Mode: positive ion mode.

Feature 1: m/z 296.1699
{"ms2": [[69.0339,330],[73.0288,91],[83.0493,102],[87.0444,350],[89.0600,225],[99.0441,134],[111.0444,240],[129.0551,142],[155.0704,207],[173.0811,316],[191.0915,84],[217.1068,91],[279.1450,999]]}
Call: Formula candidates: C12H26NO7+ 0.77. The first would be C12H22O7 as [M+NH4]+. If C12H26NO7+: assigned ions: 279.1450 C12H23O7+, 217.1068 C10H17O5+, 191.0915 C8H15O5+, 155.0704 C8H11O3+, 129.0551 C6H9O3+, 111.0444 C6H7O2+, 99.0441 C5H7O2+, 89.0600 C4H9O2+, 87.0444 C4H7O2+, 83.0493 C5H7O+, 73.0288 C3H5O2+, 69.0339 C4H5O+. tR 0.6 min.

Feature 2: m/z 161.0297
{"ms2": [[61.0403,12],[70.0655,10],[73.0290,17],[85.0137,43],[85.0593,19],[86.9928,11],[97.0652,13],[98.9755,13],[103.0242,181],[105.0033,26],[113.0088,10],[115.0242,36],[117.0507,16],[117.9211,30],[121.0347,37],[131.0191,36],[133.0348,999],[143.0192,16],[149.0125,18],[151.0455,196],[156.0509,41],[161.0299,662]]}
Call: Reads as magnesium adduct ion (MgC4H9O5+). Estimated probability 0.94. tR 0.3 min.

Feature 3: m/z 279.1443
{"ms2": [[55.0548,27],[57.0341,24],[69.0339,662,"C4H5O+"],[73.0287,124,"C3H5O2+"],[81.0337,48,"C5H5O+"],[83.0494,191,"C5H7O+"],[85.0286,59,"C4H5O2+"],[87.0443,999,"C4H7O2+"],[89.0599,216,"C4H9O2+"],[95.0493,64,"C6H7O+"],[99.0442,378,"C5H7O2+"],[101.0599,60,"C5H9O2+"],[103.0391,61,"C4H7O3+"],[107.0707,40,"C4H11O3+"],[111.0442,433,"C6H7O2+"],[113.0599,47,"C6H9O2+"],[116.0706,55],[117.0547,36],[125.0599,64,"C7H9O2+"],[129.0548,159,"C6H9O3+"],[131.0704,161,"C6H11O3+"],[136.0759,37],[137.0599,38],[143.0706,76,"C7H11O3+"],[155.0705,255],[173.0812,137,"C8H13O4+"],[217.1079,71,"C10H17O5+"],[279.1444,296,"C12H23O7+ precursor"]]}
Call: Ion C12H23O7+, likely [M+H]+ of C12H22O7; structure open. Estimated probability 0.75. tR 0.7 min.
Structure candidates for C12H22O7 [M+H]+, most likely first: OCCOCCOC1COC2C(OCCO)COC12 (in silico) (11%); OCCOCCOCCOC1COC2C(O)COC12 (9%); OCCOCCOC=COC=COCCOCCO (7%); none of these (73%)

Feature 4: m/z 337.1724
{"ms2": [[60.0563,102],[70.0656,547,"C4H8N+"],[84.0815,50,"C5H10N+"],[104.9681,52],[105.9632,80],[112.0868,161,"C5H10N3+"],[114.0917,55,"C6H12NO+"],[114.1026,170,"C5H12N3+"],[116.0708,86,"C5H10NO2+"],[122.9246,60],[128.0714,56,"C6H10NO2+"],[130.0983,53,"C5H12N3O+"],[149.9536,90],[151.9500,88],[158.0936,68],[165.1293,49],[175.1192,229,"C6H15N4O2+"],[190.8468,69],[231.0019,165],[249.0140,62],[257.1613,93,"C11H21N4O3+"],[311.1719,112],[311.2037,126],[319.1624,81,"C12H23N4O6+"],[337.1726,999,"C12H25N4O7+ precursor"]]}
Call: Ion C12H25N4O7+, likely [M+H]+ of C12H24N4O7; structure open. Likely class: Carboxylic acids and derivatives. Estimated probability 0.80. tR 0.2 min.
Structure candidates for C12H24N4O7 [M+H]+, most likely first: NC(N)=NCCCC(NCC(=O)C(O)C(O)C(O)CO)C(=O)O (34%); N2-Fructopyranosylarginine, N=C(N)NCCCC(NCC1(O)OCC(O)C(O)C1O)C(=O)O (17%); NC(N)=NCCCC(N)C(=O)OCC1OC(O)C(O)C(O)C1O (10%); NC(N)=NCCCC(NC1(CO)OCC(O)C(O)C1O)C(=O)O (3%); NC(N)=NCCCC(NC1(CO)OC(CO)C(O)C1O)C(=O)O (3%); none of these (33%)

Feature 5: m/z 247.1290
{"ms2": [[70.0657,307,"C4H8N+"],[72.0812,999,"C4H10N+"],[84.0447,350,"C4H6NO+"],[101.0199,49],[112.0759,495,"C6H10NO+"],[115.0870,60,"C5H11N2O+"],[118.0864,730,"C5H12NO2+"],[130.0500,234,"C5H8NO3+"],[153.0545,51,"C8H9O3+"],[155.0011,67],[170.9493,53],[173.0127,160],[183.9857,43],[184.0974,309,"C9H14NO3+"],[187.1082,85,"C8H15N2O3+"],[191.0221,50],[211.9910,48],[230.1029,186,"C10H16NO5+"]]}
Call: Tentatively gamma-glutamylvaline, CC(C)C(NC(=O)CCC(N)C(=O)O)C(=O)O (C10H18N2O5, [M+H]+). Likely class: Carboxylic acids and derivatives. Estimated probability 0.67. tR 0.4 min.
Structure candidates for C10H18N2O5 [M+H]+, most likely first: gamma-glutamylvaline, CC(C)C(NC(=O)CCC(N)C(=O)O)C(=O)O (67%); 2-amino-5-[[(1S)-1-carboxybutyl]amino]-5-oxopentanoic acid, CCCC(NC(=O)CCC(N)C(=O)O)C(=O)O (4%); none of these (29%)

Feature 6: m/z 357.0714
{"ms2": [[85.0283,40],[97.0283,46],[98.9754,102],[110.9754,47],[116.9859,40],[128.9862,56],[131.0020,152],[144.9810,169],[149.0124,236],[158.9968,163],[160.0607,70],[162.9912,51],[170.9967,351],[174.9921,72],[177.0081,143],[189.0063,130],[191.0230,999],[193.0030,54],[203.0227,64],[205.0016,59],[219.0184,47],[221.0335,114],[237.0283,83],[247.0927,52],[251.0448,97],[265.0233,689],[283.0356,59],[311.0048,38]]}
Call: Reads as metal adduct ion. Estimated probability 0.77. tR 0.3 min.

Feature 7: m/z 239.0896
{"ms2": [[56.9213,19],[89.0599,999,"C4H9O2+"],[95.0497,28],[95.0857,29],[111.0810,28],[133.0862,349,"C6H13O3+"],[137.0965,26],[151.0965,41,"C6H15O4+"],[163.0778,32],[177.1133,47],[239.0890,347,"C10H16NaO5+ precursor"]]}
Call: Best ion formula, uncertain: C10H16NaO5+. A better scan would help confirm this. Estimated probability 0.78. tR 0.7 min.

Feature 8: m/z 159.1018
{"ms2": [[55.0184,30],[55.9350,19],[67.0547,25],[71.0495,180,"C4H7O+"],[79.0545,12],[81.0701,93,"C6H9+"],[85.0287,13],[95.0492,70,"C6H7O+"],[95.0856,93,"C7H11+"],[97.0649,999,"C6H9O+"],[99.0441,51,"C5H7O2+"],[99.0806,17],[111.0807,12],[113.0598,333,"C6H9O2+"],[113.0963,28],[123.0444,28],[123.0806,77,"C8H11O+"],[128.9510,33],[135.9455,16],[141.0548,146],[141.0911,396,"C8H13O2+"],[146.9615,12]]}
Call: Ion C8H15O3+, likely [M+H]+ of C8H14O3; structure open. A better scan would help confirm this. Estimated probability 0.81. tR 0.7 min.
Structure candidates for C8H14O3 [M+H]+, most likely first: 7-keto-n-caprylic acid, CC(=O)CCCCCC(=O)O (9%); 3-(oxan-3-yl)propanoic acid, O=C(O)CCC1CCCOC1 (6%); 2-(2,5-dimethyloxolan-3-yl)acetic acid, CC1CC(CC(=O)O)C(C)O1 (4%); none of these (81%)

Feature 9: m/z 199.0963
{"ms2": [[71.0496,335,"C4H7O+"],[79.0546,80,"C6H7+"],[83.0494,58,"C5H7O+"],[93.0702,235,"C7H9+"],[95.0493,822,"C6H7O+"],[97.0648,117,"C6H9O+"],[99.0442,327,"C5H7O2+"],[99.0806,181,"C6H11O+"],[107.0858,154,"C8H11+"],[109.0651,207,"C7H9O+"],[111.0443,176,"C6H7O2+"],[111.0806,228,"C7H11O+"],[117.0699,64,"C9H9+"],[121.0649,122,"C8H9O+"],[123.0443,650,"C7H7O2+"],[125.0596,77,"C7H9O2+"],[127.0756,77,"C7H11O2+"],[135.0806,380,"C9H11O+"],[139.0756,524,"C8H11O2+"],[140.0470,999,"C7H8O3+•"],[141.0547,109,"C7H9O3+"],[149.0237,75],[153.0918,177,"C9H13O2+"],[155.0705,240,"C8H11O3+"],[163.0757,265,"C10H11O2+"],[181.0508,53],[181.0862,265,"C10H13O3+"],[199.0950,267,"C10H15O4+ precursor"]]}
Call: Composition C10H15O4+; not identified further. A better scan would help confirm this. Estimated probability 0.94. tR 0.7 min.

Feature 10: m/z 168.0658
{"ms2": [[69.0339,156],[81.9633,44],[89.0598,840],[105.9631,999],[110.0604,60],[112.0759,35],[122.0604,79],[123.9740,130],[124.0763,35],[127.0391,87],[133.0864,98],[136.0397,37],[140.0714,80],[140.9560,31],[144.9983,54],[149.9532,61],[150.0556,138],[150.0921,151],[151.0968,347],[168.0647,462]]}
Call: Composition C8H10NO3+; not identified further. tR 0.4 min.

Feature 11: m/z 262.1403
{"ms2": [[50.9321,29],[70.0654,155,"C4H8N+"],[86.0964,44,"C5H12N+"],[87.1002,44],[96.0870,37],[111.9186,34],[116.0709,77,"C5H10NO2+"],[120.9079,41],[130.0505,49,"C5H8NO3+"],[152.0821,755,"C7H10N3O+"],[170.0930,53,"C7H12N3O2+"],[198.0876,999,"C8H12N3O3+"]]}
Call: Best ion formula, uncertain: C10H20N3O5+. Another ion of the same compound would help confirm this. Estimated probability 0.58. tR 0.4 min.

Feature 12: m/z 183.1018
{"ms2": [[67.0548,110,"C5H7+"],[71.0495,78,"C4H7O+"],[72.9376,137],[81.0701,75,"C6H9+"],[90.9479,74],[93.0701,237,"C7H9+"],[95.0493,736,"C6H7O+"],[95.0858,270,"C7H11+"],[97.0650,243,"C6H9O+"],[99.0441,118,"C5H7O2+"],[109.0647,88,"C7H9O+"],[109.1012,104,"C8H13+"],[113.9639,896],[119.0857,155,"C9H11+"],[123.0443,999,"C7H7O2+"],[123.0807,542,"C8H11O+"],[125.0599,454,"C7H9O2+"],[131.9746,220],[133.0284,188],[137.0598,159,"C8H9O2+"],[137.0960,328,"C9H13O+"],[140.0471,289,"C7H8O3+•"],[141.9589,234],[147.0807,130,"C10H11O+"],[155.0706,271,"C8H11O3+"],[159.9689,124],[165.0906,371,"C10H13O2+"],[183.1013,152,"C10H15O3+ precursor"]]}
Call: Ion C10H15O3+, likely [M+H]+ of C10H14O3; structure open. Estimated probability 0.80. tR 0.0 min.

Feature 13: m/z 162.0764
{"ms2": [[56.0500,34],[56.9652,33],[60.0449,171,"C2H6NO+"],[69.0339,62,"C4H5O+"],[72.0448,360,"C3H6NO+"],[84.0446,231,"C4H6NO+"],[84.9600,999],[85.0287,140,"C4H5O2+"],[96.0443,89,"C5H6NO+"],[97.0286,174,"C5H5O2+"],[97.9915,37],[98.0604,75,"C5H8NO+"],[100.0246,72],[102.9704,144],[114.0551,70,"C5H8NO2+"],[115.0391,37],[116.0021,62],[119.0182,31],[120.9809,37],[126.0555,81,"C6H8NO2+"],[127.0395,72,"C6H7O3+"],[128.0200,30],[134.0123,31],[134.0358,30],[143.9970,103],[144.0657,190,"C6H10NO3+"],[156.9745,31],[162.0764,282,"C6H12NO4+ precursor"]]}
Call: Composition C6H12NO4+; not identified further. Estimated probability 1.00. tR 0.2 min.

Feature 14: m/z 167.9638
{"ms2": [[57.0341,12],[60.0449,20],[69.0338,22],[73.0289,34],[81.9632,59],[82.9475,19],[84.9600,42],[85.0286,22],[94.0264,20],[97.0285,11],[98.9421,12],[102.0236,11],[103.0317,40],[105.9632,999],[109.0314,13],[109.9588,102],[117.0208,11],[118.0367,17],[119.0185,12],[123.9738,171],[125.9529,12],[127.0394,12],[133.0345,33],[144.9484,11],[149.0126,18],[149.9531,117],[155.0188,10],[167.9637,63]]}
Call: Reads as inorganic or metal-containing ion. Estimated probability 0.80. tR 0.2 min.

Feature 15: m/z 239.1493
{"ms2": [[62.0863,34],[89.0599,999,"C4H9O2+"],[102.0107,45],[105.0337,53,"C7H5O+"],[127.8476,43],[133.0860,361,"C6H13O3+"],[179.0680,169],[225.0051,42],[239.1493,53,"C10H23O6+ precursor"]]}
Call: Tentatively pentaethylene glycol, OCCOCCOCCOCCOCCO (C10H22O6, [M+H]+). Estimated probability 0.57. tR 0.6 min.
Structure candidates for C10H22O6 [M+H]+, most likely first: pentaethylene glycol, OCCOCCOCCOCCOCCO (57%); none of these (43%)

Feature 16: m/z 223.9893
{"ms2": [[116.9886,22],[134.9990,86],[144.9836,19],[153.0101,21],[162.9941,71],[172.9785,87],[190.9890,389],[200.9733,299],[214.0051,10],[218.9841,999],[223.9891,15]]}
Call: Reads as metal adduct ion. Estimated probability 0.58. tR 0.2 min.

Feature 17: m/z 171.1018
{"ms2": [[55.0548,162,"C4H7+"],[69.0339,229,"C4H5O+"],[69.0702,106,"C5H9+"],[71.0495,286,"C4H7O+"],[79.0546,290,"C6H7+"],[81.0337,108,"C5H5O+"],[81.0701,453,"C6H9+"],[83.0493,346,"C5H7O+"],[83.0856,99,"C6H11+"],[93.0700,225,"C7H9+"],[95.0493,999,"C6H7O+"],[97.0650,270,"C6H9O+"],[97.1013,207,"C7H13+"],[100.1121,211],[107.0492,95,"C7H7O+"],[107.0856,251,"C8H11+"],[109.0650,585,"C7H9O+"],[111.0444,347,"C6H7O2+"],[111.0807,524,"C7H11O+"],[113.0600,240,"C6H9O2+"],[125.0600,875,"C7H9O2+"],[125.0962,259,"C8H13O+"],[135.0805,183,"C9H11O+"],[139.0390,266],[143.1070,196,"C8H15O2+"],[153.0547,147],[153.0911,588,"C9H13O2+"],[171.1019,186,"C9H15O3+ precursor"]]}
Call: Ion C9H15O3+, likely [M+H]+ of C9H14O3; structure open. Estimated probability 0.85. tR 0.4 min.

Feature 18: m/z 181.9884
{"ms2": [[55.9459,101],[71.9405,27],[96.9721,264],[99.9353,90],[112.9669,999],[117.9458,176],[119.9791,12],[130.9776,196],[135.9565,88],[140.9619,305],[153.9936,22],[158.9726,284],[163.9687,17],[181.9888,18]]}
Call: Reads as inorganic or metal-containing ion. Estimated probability 0.80. tR 0.2 min.

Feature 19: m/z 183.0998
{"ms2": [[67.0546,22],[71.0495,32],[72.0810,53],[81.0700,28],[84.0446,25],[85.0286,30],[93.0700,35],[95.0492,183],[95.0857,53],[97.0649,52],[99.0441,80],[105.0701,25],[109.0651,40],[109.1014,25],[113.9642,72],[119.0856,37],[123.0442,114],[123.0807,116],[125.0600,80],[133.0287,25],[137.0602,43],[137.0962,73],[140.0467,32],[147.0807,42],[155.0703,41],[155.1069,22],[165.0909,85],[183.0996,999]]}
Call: Best ion formula, uncertain: C6H11N6O+. A better scan would help confirm this. tR 0.7 min.

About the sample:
Sample origin: Homo sapiens
MS platform: Q Exactive
Sample: material: skin swab
Data set: Pharm vs Control Skin study
